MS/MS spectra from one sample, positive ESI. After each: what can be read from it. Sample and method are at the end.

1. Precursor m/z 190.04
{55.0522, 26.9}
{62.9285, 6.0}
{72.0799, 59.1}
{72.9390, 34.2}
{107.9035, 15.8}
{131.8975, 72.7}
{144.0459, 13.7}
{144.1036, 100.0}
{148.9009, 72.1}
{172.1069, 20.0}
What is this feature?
Reads as inorganic or metal-containing ion. A better scan would help confirm this. (p = 0.78). Observed at 300 s.

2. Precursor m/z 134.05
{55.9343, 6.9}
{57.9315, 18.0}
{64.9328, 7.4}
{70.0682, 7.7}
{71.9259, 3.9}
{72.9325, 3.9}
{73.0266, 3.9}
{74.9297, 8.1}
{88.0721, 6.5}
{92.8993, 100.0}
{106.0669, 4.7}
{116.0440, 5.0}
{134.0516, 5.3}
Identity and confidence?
Reads as inorganic or metal-containing ion. (p = 0.80). Observed at 300 s.

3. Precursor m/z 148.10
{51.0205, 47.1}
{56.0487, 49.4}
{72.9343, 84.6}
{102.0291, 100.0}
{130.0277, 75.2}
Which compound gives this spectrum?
Reads as inorganic or metal-containing ion. A better scan would help confirm this. (p = 0.78). Observed at 300 s.

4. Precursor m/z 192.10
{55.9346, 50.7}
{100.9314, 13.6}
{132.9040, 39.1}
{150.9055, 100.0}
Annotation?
Reads as inorganic or metal-containing ion. A better scan would help confirm this. (p = 0.78). Observed at 300 s.

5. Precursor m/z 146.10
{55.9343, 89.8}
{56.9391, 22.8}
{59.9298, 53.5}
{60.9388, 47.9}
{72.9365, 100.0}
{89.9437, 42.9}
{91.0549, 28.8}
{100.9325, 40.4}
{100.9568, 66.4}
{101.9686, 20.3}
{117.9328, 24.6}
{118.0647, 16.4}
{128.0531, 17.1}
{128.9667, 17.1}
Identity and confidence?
Reads as inorganic or metal-containing ion. (p = 0.80). Observed at 301 s.

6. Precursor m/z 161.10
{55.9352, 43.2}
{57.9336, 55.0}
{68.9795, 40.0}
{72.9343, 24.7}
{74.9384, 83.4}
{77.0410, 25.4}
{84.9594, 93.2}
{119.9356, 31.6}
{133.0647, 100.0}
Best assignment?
Reads as inorganic or metal-containing ion. A better scan would help confirm this. (p = 0.78) The spectrum may be mixed. Observed at 301 s.

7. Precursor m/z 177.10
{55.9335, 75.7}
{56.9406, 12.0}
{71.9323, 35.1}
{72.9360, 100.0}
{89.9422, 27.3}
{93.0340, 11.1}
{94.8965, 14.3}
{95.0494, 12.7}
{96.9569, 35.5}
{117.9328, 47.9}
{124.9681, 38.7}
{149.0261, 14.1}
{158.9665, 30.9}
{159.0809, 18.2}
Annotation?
Reads as inorganic or metal-containing ion. (p = 0.80). Observed at 301 s.

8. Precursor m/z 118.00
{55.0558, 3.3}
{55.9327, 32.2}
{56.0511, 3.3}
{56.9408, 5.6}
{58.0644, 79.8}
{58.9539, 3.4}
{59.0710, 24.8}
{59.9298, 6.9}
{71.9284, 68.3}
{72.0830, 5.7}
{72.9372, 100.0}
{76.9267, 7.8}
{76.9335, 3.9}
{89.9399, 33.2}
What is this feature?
Reads as inorganic or metal-containing ion. (p = 0.80). Observed at 301 s.

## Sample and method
Source: Mus musculus
MS platform: ABI Sciex 5600 TripleTOF
Sample: treatment: untreated control; genotype: wild type; material: serum; chromatography: Reversed phase; ACQUITY UPLC BEH C18 (100 x 2.1mm,1.7um)
Data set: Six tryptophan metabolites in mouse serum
